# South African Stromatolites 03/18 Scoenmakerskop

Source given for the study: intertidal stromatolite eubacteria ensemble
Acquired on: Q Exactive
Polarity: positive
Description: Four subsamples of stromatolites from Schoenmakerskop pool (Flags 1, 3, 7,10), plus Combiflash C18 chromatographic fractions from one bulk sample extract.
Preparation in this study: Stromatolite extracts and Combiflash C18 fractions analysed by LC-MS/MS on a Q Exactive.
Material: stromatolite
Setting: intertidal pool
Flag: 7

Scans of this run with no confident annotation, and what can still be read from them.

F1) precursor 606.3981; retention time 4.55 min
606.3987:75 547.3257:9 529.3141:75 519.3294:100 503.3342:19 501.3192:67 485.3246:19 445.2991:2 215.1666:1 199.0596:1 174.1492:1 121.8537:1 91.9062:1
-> Formula candidates: C32H57NNaO8+ (92% of fragment height).

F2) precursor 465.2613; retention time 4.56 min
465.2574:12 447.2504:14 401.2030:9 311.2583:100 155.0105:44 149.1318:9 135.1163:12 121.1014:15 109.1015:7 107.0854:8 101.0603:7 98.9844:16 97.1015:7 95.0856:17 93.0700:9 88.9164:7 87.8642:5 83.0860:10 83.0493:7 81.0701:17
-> Tentative composition C22H42O8P+.
Peak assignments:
  81.0701 C6H9+
  83.0493 C5H7O+
  83.0860 C6H11+
  93.0700 C7H9+
  95.0856 C7H11+
  97.1015 C7H13+
  98.9844 H4O4P+
  101.0603 C5H9O2+
  107.0854 C8H11+
  109.1015 C8H13+
  121.1014 C9H13+
  135.1163 C10H15+
  149.1318 C11H17+
  155.0105 C3H8O5P+
  311.2583 C19H35O3+ (loss of C3H7O5P)
  447.2504 C22H40O7P+ (loss of H2O)
  465.2574 precursor

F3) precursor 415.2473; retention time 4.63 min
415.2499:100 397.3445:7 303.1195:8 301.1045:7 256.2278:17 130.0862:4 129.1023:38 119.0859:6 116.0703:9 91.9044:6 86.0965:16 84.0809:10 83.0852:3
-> Small ions: 129.1023 C6H13N2O+, 119.0859 C9H11+, 116.0703 C5H10NO2+, 86.0965 C5H12N+, 84.0809 C5H10N+, 83.0852 C6H11+. Often a marker: 86.0965 (leucine or isoleucine immonium), 84.0809 (lysine or pipecolate immonium); isomers are possible.

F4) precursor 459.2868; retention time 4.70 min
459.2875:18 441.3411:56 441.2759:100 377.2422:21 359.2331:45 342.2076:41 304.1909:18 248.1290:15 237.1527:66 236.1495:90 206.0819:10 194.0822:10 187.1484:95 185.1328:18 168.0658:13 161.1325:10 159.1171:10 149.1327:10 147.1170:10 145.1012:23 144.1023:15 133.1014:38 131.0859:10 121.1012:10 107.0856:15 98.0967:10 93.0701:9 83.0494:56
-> Tentative composition C26H39N2O5+.
Peak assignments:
  83.0494 C5H7O+
  93.0701 C7H9+
  98.0967 C6H12N+
  107.0856 C8H11+
  121.1012 C9H13+
  131.0859 C10H11+
  133.1014 C10H13+
  144.1023 C7H14NO2+
  145.1012 C11H13+
  147.1170 C11H15+
  149.1327 C11H17+
  159.1171 C12H15+
  161.1325 C12H17+
  168.0658 C8H10NO3+
  185.1328 C14H17+
  187.1484 C14H19+
  194.0822 C10H12NO3+
  206.0819 C11H12NO3+
  236.1495 C10H22NO5+
  237.1527 C17H19N+•
  248.1290 C14H18NO3+
  304.1909 C18H26NO3+ (loss of C8H13NO2)
  342.2076 C21H28NO3+ (loss of C5H11NO2)
  359.2331 C21H31N2O3+ (loss of C5H8O2)
  377.2422 C21H33N2O4+ (loss of C5H6O)
  441.2759 C26H37N2O4+ (loss of H2O)
  459.2875 precursor

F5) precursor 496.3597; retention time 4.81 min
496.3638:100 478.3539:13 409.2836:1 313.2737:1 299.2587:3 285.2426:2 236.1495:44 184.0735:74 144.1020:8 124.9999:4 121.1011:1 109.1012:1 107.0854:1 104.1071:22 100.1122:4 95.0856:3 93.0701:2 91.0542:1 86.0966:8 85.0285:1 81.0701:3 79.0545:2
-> Small ions: 144.1020 C7H14NO2+, 104.1071 C5H14NO+, 86.0966 C5H12N+. Often a marker: 104.1071 (choline); isomers are possible.

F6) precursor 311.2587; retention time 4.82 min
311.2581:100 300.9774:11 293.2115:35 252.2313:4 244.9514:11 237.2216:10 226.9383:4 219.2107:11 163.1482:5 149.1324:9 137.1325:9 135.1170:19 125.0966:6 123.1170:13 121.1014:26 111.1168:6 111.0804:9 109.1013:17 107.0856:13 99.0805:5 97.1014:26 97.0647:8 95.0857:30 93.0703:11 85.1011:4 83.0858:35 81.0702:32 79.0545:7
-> A weak lead: MG 16:1, C19H36O4, [M+H-H2O]+.
Peak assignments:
  79.0545 C6H7+
  81.0702 C6H9+
  83.0858 C6H11+
  85.1011 C6H13+
  93.0703 C7H9+
  95.0857 C7H11+
  97.0647 C6H9O+
  97.1014 C7H13+
  99.0805 C6H11O+
  107.0856 C8H11+
  109.1013 C8H13+
  111.0804 C7H11O+
  111.1168 C8H15+
  121.1014 C9H13+ (loss of C10H22O3)
  123.1170 C9H15+ (loss of C10H20O3)
  125.0966 C8H13O+ (loss of C11H22O2)
  135.1170 C10H15+ (loss of C9H20O3)
  137.1325 C10H17+ (loss of C9H18O3)
  149.1324 C11H17+ (loss of C8H18O3)
  163.1482 C12H19+ (loss of C7H16O3)
  219.2107 C16H27+ (loss of C3H8O3)
  237.2216 C16H29O+ (loss of C3H6O2)
  311.2581 precursor

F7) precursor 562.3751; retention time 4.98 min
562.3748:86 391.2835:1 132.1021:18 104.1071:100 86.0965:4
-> Likely LDGCC 22:6, CCC=CCC=CCC=CCC=CCC=CCC=CCCC(=O)OCC(O)COC(OCC[N+](C)(C)C)C(=O)[O-] or a close isomer (C32H51NO7, [M+H]+). Class: Glycerolipids.
Peak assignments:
  86.0965 C5H12N+
  104.1071 C5H14NO+
  132.1021 C6H14NO2+
  562.3748 precursor
Chance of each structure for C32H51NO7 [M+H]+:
  LDGCC 22:6, CCC=CCC=CCC=CCC=CCC=CCC=CCCC(=O)OCC(O)COC(OCC[N+](C)(C)C)C(=O)[O-] 33%
  CCC=CCC=CCC=CCC=CCC=CCC=CCCC(=O)OC(CO)COC(OCC[N+](C)(C)C)C(=O)[O-] (in silico) 3%
  something else 64%

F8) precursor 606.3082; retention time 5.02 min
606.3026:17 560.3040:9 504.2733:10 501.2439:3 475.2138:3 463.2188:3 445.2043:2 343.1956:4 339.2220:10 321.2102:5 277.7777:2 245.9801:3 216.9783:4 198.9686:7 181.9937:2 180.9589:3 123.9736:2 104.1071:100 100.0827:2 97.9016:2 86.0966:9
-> Small ions: 104.1071 C5H14NO+, 86.0966 C5H12N+. Often a marker: 104.1071 (choline); isomers are possible.

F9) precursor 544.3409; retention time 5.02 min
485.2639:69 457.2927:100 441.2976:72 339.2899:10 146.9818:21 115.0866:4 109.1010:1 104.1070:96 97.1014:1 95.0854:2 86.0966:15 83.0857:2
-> Ion formula C26H52NNaO7P+; adduct and structure open. Another ion of the same compound would help confirm this.
Peak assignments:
  86.0966 C5H12N+
  104.1070 C5H14NO+
  146.9818 C2H5NaO4P+
  339.2899 C21H39O3+
  485.2639 C23H43NaO7P+ (loss of C3H9N)

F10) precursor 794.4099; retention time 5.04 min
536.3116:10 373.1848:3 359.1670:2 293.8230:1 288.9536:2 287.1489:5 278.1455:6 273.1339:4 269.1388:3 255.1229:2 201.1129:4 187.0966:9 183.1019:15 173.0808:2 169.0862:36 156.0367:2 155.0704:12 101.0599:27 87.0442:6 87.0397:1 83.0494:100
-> Small ions: 155.0704 C8H11O3+, 101.0599 C5H9O2+, 87.0442 C4H7O2+, 83.0494 C5H7O+.

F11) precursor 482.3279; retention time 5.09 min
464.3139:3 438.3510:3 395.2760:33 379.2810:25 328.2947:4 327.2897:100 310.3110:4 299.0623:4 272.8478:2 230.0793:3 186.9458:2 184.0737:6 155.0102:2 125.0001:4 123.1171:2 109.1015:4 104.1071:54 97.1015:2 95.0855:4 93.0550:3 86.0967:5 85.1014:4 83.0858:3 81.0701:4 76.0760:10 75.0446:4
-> Ion C23H49NO7P+, likely [M+H]+ of C23H48NO7P; structure open. Class: Glycerophospholipids.
Peak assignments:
  76.0760 C3H10NO+
  85.1014 C6H13+
  86.0967 C5H12N+
  95.0855 C7H11+
  104.1071 C5H14NO+
  184.0737 C5H15NO4P+
  327.2897 C20H39O3+ (loss of C3H10NO4P)
Chance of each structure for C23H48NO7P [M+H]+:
  CCCCCCCCCCCCCCCCC(=O)OCC(O)COP(=O)(O)OCCNC (in silico) 17%
  something else 83%

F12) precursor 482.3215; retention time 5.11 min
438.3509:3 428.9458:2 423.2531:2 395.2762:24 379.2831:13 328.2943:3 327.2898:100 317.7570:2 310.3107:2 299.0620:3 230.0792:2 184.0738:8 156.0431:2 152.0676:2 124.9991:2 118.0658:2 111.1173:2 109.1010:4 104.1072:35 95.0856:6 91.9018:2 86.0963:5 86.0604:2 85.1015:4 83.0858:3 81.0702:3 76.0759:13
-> Ion C23H49NO7P+, likely [M+H]+ of C23H48NO7P; structure open. Class: Glycerophospholipids.
Peak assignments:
  76.0759 C3H10NO+
  86.0963 C5H12N+
  95.0856 C7H11+
  104.1072 C5H14NO+
  109.1010 C8H13+
  184.0738 C5H15NO4P+
  327.2898 C20H39O3+ (loss of C3H10NO4P)
  379.2831 C23H39O4+ (loss of H10NO3P)
Chance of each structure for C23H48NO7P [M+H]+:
  CCCCCCCCCCCCCCCCC(=O)OCC(O)COP(=O)(O)OCCNC (in silico) 17%
  something else 83%

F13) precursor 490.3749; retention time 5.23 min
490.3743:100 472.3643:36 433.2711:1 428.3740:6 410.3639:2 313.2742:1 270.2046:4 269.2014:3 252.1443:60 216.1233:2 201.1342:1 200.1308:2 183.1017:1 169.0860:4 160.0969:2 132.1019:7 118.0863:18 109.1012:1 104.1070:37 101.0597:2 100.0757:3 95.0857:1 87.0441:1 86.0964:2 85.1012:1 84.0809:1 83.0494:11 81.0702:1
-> Likely LDGCC 16:0, CCCCCCCCCCCCCCCC(=O)OCC(O)COC(OCC[N+](C)(C)C)C(=O)[O-] or a close isomer (C26H51NO7, [M+H]+).
Peak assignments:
  83.0494 C5H7O+
  100.0757 C5H10NO+
  104.1070 C5H14NO+
  118.0863 C5H12NO2+
  132.1019 C6H14NO2+
  169.0860 C9H13O3+
  252.1443 C10H22NO6+
  428.3740 C25H50NO4+ (loss of CH2O3)
  472.3643 C26H50NO6+ (loss of H2O)
  490.3743 precursor
Chance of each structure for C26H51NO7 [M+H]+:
  LDGCC 16:0, CCCCCCCCCCCCCCCC(=O)OCC(O)COC(OCC[N+](C)(C)C)C(=O)[O-] 18%
  something else 82%

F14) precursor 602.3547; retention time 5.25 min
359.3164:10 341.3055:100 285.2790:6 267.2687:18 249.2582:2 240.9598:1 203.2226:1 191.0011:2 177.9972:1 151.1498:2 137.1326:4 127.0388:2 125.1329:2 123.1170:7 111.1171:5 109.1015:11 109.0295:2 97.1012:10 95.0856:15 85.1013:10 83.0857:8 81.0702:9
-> A weak lead: SQMG 18:0, C27H52O11S, [M+NH4]+.
Peak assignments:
  81.0702 C6H9+
  83.0857 C6H11+
  85.1013 C6H13+
  95.0856 C7H11+
  97.1012 C7H13+
  109.1015 C8H13+
  111.1171 C8H15+
  123.1170 C9H15+
  267.2687 C18H35O+
  285.2790 C18H37O2+
  341.3055 C21H41O3+
  359.3164 C21H43O4+

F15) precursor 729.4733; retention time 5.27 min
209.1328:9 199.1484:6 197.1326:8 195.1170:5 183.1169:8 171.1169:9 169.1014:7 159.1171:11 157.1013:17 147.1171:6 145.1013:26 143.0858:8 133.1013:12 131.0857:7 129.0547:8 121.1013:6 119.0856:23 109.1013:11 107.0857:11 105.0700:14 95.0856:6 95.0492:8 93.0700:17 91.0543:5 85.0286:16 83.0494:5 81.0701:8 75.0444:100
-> Tentative composition C46H65O7+.
Peak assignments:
  75.0444 C3H7O2+
  81.0701 C6H9+
  83.0494 C5H7O+
  85.0286 C4H5O2+
  91.0543 C7H7+
  93.0700 C7H9+
  95.0492 C6H7O+
  95.0856 C7H11+
  105.0700 C8H9+
  107.0857 C8H11+
  109.1013 C8H13+
  119.0856 C9H11+
  121.1013 C9H13+
  129.0547 C6H9O3+
  131.0857 C10H11+
  133.1013 C10H13+
  143.0858 C11H11+
  145.1013 C11H13+
  147.1171 C11H15+
  157.1013 C12H13+
  159.1171 C12H15+
  169.1014 C13H13+
  171.1169 C13H15+
  183.1169 C14H15+
  195.1170 C15H15+
  197.1326 C15H17+
  199.1484 C15H19+
  209.1328 C16H17+
